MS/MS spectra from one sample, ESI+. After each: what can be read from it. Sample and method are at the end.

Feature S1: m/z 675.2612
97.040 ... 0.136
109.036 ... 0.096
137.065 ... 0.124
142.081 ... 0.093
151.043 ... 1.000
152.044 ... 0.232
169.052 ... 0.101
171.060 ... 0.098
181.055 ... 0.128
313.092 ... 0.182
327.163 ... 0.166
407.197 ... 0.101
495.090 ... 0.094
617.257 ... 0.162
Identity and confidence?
Ion formula probably C34H43O14+. This scan alone may not settle the call. Much of the strong signal is not assigned to this ion. Eluted at 264 s.

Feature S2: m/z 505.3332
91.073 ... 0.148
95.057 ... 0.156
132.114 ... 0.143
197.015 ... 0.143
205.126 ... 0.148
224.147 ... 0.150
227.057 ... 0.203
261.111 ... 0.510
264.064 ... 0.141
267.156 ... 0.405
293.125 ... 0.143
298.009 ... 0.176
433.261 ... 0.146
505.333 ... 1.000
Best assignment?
Unassigned. Eluted at 303 s.

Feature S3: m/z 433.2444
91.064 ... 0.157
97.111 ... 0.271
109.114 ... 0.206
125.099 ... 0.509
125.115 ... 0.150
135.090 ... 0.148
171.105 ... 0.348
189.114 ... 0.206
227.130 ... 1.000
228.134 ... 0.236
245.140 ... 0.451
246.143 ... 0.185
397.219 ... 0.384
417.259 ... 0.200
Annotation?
Ion formula probably C21H37O9+. This scan alone may not settle the call. Much of the strong signal is not assigned to this ion. Eluted at 317 s.

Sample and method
Organism: Mus musculus
Acquired on: maXis
Extract: ethanol-water (9:1)
Sex: female
Health: healthy
Genotype: germ free
Method: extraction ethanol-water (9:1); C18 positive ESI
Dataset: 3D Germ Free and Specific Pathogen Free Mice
